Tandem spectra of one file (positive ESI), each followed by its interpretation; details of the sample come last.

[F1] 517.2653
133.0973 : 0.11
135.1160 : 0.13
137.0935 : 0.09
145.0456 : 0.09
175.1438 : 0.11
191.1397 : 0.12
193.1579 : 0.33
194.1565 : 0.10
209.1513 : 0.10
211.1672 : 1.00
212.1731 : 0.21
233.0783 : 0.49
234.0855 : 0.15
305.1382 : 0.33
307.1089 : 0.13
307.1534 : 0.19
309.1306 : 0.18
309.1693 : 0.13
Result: Losses from the precursor: C12H20O10 to 193.1579. Fragments: 233.0783 C13H13O4+, 211.1672 C13H23O2+, 193.1579 C13H21O+. Best ion formula, uncertain: C25H41O11+. RT = 3.0 min.
Candidates for C25H40O11 [M+H]+, with the chance of each: CC1=CC(=O)CC(C)(C)C1CCC(C)OC1OC(CO)C(O)C(OC(=O)CC(C)(O)CC(=O)O)C1O: 10%; CC1=CC(=O)CC(C)(C)C1CCC(C)OC1OC(COC2OC(C)C(O)C(O)C2=O)C(O)C(O)C1O (in silico): 4%; other: 86%

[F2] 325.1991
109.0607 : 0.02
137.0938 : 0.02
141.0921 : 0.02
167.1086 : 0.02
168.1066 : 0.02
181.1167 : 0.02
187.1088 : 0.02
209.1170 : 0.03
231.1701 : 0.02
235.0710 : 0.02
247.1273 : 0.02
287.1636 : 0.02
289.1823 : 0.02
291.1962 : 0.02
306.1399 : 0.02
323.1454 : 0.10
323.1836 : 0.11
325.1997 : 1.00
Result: Best ion formula, uncertain: C16H30NaO5+. This scan alone may not settle the call. RT = 2.9 min

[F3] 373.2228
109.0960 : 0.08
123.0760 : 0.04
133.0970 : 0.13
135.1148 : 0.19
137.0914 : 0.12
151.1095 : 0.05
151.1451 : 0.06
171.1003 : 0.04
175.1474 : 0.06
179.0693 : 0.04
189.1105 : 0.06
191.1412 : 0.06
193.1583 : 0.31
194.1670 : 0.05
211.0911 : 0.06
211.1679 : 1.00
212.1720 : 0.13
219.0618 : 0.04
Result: Losses from the precursor: C6H10O5 to 211.1679, C6H12O6 to 193.1583. Assigned ions: 211.1679 C13H23O2+, 193.1583 C13H21O+, 191.1412 C13H19O+, 189.1105 C9H17O4+, 175.1474 C13H19+, 135.1148 C10H15+. Tentatively CC1=C(CCC(C)OC2OC(CO)C(O)C(O)C2O)C(C)(C)CC(=O)C1 or a related isomer (C19H32O7, [M+H]+). RT = 2.8 min.
Candidates for C19H32O7 [M+H]+, with the chance of each: CC1=C(CCC(C)OC2OC(CO)C(O)C(O)C2O)C(C)(C)CC(=O)C1: 53%; other: 47%

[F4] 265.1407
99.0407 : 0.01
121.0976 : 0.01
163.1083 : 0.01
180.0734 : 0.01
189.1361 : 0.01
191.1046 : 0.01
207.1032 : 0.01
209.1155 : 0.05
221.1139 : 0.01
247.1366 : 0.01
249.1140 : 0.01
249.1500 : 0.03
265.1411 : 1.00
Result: Best ion formula, uncertain: C15H21O4+. This scan alone may not settle the call. RT = 2.8 min

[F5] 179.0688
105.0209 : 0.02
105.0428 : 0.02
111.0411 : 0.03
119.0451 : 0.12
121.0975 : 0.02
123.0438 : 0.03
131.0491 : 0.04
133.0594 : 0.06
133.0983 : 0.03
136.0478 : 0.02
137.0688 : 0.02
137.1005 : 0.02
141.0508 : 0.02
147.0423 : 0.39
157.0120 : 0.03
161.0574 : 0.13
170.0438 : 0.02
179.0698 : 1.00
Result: Losses from the precursor: H2O to 161.0574, CH4O to 147.0423. [M+H]+ of C10H10O3; probably Coniferyl aldehyde, COc1cc(C=CC=O)ccc1O or a near isomer. This scan alone may not settle the call. RT = 2.8 min.
Candidates for C10H10O3 [M+H]+, with the chance of each: Coniferyl aldehyde, COc1cc(C=CC=O)ccc1O: 45%; 3-(3-hydroxy-4-methoxyphenyl)prop-2-enal, COc1ccc(C=CC=O)cc1O: 7%; 3-(2-hydroxy-3-methoxyphenyl)prop-2-enal, COc1cccc(C=CC=O)c1O: 4%; other: 44%

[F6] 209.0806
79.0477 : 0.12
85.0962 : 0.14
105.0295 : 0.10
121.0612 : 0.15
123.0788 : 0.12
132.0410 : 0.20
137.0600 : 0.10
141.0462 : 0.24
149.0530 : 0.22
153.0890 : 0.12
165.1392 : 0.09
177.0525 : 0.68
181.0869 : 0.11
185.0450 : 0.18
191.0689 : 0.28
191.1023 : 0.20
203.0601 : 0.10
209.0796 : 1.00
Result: Losses from the precursor: H2O to 191.0689, CH4O to 177.0525, C3H2O3 to 123.0788. Composition C11H13O4+; not identified further. RT = 2.8 min

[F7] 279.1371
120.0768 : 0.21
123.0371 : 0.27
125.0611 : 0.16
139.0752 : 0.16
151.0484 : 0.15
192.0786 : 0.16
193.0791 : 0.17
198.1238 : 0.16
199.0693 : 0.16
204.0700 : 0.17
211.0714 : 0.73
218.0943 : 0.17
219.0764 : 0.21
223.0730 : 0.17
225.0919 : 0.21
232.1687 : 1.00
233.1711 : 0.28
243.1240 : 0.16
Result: Losses from the precursor: C4H8 to 223.0730. Best ion formula, uncertain: C19H19O2+. This scan alone may not settle the call. Some main peaks are unassigned, so the spectrum may be mixed. RT = 3.0 min

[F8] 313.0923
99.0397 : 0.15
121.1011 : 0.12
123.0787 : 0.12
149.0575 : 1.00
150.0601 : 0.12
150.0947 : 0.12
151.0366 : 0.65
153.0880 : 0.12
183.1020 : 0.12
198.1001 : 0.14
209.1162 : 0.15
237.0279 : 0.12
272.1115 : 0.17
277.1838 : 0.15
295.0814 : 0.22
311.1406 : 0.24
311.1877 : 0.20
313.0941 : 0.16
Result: Losses from the precursor: H2O to 295.0814. Fragments with one fitting formula: 121.1011 C9H13+. No confident formula. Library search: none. RT = 2.9 min

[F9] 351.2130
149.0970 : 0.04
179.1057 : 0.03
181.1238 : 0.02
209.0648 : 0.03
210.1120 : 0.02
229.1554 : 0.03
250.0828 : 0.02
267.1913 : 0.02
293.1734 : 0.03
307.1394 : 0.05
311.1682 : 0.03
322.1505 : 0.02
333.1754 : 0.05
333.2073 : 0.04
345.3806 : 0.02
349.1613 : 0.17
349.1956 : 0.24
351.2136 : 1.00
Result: Best ion formula, uncertain: C20H31O5+. This scan alone may not settle the call. RT = 3.1 min

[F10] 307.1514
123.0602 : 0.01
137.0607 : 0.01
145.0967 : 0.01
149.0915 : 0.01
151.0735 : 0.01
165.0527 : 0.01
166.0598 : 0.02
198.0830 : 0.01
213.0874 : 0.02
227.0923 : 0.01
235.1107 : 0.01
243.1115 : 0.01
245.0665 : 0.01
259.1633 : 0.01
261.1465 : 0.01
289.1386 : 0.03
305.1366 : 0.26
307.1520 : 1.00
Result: Losses from the precursor: H2O to 289.1386. Fragment formulas: 289.1386 C15H22NaO4+, 261.1465 C14H22NaO3+, 137.0607 C8H9O2+. Best ion formula, uncertain: C15H24NaO5+. RT = 2.8 min

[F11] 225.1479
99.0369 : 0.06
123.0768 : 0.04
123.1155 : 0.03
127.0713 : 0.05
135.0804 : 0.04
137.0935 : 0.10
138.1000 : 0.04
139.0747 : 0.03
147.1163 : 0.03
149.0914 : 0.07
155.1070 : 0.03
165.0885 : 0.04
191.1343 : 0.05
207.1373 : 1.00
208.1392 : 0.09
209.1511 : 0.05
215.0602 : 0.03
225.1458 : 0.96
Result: Losses from the precursor: H2O to 207.1373. C13H21O3+; most likely C13H20O3 as [M+H]+. No structure assigned. This scan alone may not settle the call. RT = 2.9 min

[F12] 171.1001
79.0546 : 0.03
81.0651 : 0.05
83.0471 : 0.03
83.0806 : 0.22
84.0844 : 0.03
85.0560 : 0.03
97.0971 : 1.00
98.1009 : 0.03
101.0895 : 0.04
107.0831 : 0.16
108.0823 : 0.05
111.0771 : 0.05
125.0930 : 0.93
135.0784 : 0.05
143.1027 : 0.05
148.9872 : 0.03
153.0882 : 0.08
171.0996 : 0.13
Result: Losses from the precursor: CH2O2 to 125.0930, CH2O2 + H2O to 107.0831. Composition C9H15O3+; not identified further. This scan alone may not settle the call. Some main peaks are unassigned, so the spectrum may be mixed. RT = 2.8 min

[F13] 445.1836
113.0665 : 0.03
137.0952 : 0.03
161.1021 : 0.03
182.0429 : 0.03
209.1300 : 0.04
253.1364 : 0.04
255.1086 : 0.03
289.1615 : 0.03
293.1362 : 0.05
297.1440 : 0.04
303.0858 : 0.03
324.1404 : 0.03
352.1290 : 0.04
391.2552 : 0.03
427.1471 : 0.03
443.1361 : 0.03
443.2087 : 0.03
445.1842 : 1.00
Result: Composition C22H30NaO8+; not identified further. Another ion of the same compound would help confirm this. RT = 2.8 min

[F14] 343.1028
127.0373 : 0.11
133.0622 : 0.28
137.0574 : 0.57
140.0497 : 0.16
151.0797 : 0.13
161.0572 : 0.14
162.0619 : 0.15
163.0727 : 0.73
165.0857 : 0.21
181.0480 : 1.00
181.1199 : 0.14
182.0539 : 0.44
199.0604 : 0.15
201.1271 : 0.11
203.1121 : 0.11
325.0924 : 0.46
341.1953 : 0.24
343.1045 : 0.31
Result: Losses from the precursor: H2O to 325.0924, C6H10O5 to 181.0480. Best ion formula, uncertain: C15H19O9+. This scan alone may not settle the call. RT = 2.9 min

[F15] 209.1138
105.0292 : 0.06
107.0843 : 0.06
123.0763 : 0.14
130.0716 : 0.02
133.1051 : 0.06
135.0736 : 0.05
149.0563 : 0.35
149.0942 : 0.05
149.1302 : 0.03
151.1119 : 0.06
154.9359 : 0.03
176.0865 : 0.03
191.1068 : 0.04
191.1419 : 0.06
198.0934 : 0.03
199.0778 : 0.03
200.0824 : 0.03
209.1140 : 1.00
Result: Best ion formula, uncertain: C10H18NaO3+. This scan alone may not settle the call. RT = 3.1 min

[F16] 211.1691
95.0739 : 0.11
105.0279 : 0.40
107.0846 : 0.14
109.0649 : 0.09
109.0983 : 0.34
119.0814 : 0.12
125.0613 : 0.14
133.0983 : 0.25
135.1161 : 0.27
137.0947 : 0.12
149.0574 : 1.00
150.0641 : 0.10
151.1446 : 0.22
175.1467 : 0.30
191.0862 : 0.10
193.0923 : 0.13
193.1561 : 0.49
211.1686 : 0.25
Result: Losses from the precursor: 2 H2O to 175.1467. Best ion formula, uncertain: C13H23O2+. Some main peaks are unassigned, so the spectrum may be mixed. RT = 3.1 min

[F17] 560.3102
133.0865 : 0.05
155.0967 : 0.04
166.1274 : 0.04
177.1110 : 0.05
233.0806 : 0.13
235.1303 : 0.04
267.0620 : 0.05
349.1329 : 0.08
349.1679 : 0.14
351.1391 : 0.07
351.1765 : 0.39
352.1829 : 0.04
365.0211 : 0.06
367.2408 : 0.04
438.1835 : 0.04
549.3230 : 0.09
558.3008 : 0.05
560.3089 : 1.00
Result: Best ion formula, uncertain: C27H46NO11+. This scan alone may not settle the call. RT = 3.0 min

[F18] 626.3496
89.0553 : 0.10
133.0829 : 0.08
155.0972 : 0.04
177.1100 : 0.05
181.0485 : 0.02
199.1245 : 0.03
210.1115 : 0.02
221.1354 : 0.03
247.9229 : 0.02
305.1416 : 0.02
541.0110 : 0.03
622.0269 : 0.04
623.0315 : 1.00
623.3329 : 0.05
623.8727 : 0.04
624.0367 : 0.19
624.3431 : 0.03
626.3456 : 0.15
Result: Best ion formula, uncertain: C32H52NO11+. This scan alone may not settle the call. Some main peaks are unassigned, so the spectrum may be mixed. RT = 3.0 min

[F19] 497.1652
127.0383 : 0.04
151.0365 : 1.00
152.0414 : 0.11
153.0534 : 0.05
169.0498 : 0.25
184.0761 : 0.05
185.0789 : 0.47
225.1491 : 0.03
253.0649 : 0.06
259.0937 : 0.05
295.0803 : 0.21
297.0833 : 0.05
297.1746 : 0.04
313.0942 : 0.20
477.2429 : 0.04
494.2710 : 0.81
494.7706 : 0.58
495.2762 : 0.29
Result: Best ion formula, uncertain: C23H29O12+. Some main peaks are unassigned, so the spectrum may be mixed. RT = 2.9 min

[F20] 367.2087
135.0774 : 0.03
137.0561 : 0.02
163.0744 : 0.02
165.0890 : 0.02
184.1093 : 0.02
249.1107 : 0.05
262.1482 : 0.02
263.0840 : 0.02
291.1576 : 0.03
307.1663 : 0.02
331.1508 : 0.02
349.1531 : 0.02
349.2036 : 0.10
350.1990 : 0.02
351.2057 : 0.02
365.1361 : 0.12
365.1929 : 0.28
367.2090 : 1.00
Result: Best ion formula, uncertain: C20H31O6+. This scan alone may not settle the call. RT = 2.9 min

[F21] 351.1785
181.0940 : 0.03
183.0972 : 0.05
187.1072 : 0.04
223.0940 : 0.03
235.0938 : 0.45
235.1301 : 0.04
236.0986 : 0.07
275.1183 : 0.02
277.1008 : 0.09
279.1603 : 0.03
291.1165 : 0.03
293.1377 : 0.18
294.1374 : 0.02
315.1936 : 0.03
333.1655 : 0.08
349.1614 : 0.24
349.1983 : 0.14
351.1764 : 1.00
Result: Losses from the precursor: H2O to 333.1655. Formula candidates: C17H28NaO6+ (score 0.13, explains 73%). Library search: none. RT = 3.0 min

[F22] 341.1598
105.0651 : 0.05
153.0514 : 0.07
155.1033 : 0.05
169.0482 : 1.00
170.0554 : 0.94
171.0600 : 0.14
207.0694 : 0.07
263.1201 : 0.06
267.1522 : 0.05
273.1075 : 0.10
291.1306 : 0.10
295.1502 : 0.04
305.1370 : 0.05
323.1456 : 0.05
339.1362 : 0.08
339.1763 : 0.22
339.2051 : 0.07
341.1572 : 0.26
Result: C17H25O7+; most likely C17H24O7 as [M+H]+. No structure assigned. This scan alone may not settle the call. RT = 2.8 min

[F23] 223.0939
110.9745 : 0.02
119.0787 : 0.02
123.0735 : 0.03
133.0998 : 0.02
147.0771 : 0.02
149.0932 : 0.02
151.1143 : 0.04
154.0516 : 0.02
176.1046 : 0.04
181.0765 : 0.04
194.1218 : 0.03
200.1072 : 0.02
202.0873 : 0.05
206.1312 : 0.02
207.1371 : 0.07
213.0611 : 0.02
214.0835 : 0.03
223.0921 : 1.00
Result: Losses from the precursor: C2H2O3 to 149.0932. Best ion formula, uncertain: C10H16NaO4+. This spectrum alone may not be enough to confirm it. RT = 3.0 min

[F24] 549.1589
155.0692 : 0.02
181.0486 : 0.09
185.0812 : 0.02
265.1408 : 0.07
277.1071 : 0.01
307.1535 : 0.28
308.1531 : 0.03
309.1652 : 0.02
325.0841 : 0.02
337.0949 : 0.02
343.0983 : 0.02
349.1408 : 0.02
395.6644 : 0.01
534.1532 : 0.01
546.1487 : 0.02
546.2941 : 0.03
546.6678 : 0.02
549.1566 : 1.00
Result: Best ion formula, uncertain: C24H30NaO13+. Another ion of the same compound would help confirm this. RT = 2.9 min

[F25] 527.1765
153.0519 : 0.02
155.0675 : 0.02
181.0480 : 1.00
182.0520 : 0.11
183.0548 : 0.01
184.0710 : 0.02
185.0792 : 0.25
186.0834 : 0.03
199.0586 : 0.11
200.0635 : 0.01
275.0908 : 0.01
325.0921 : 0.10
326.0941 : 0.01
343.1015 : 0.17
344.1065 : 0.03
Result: Tentatively COc1cc(C(=O)OCC2OC(Oc3cc(OC)c(OC)c(OC)c3)C(O)C(O)C2O)cc(OC)c1O or a related isomer (C24H30O13, [M+H]+). Class: Tannins. RT = 2.9 min.
Candidates for C24H30O13 [M+H]+, with the chance of each: COc1cc(C(=O)OCC2OC(Oc3cc(OC)c(OC)c(OC)c3)C(O)C(O)C2O)cc(OC)c1O: 12%; COc1cc(OC)c(OC2OC(COC(=O)c3cc(OC)c(O)c(OC)c3)C(O)C(O)C2O)c(OC)c1 (in silico): 4%; other: 84%

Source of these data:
Organism or sample type: Homo sapiens
Acquired on: maXis
Material: skin
Clinical group: healthy
Data set: DrugMetabolism
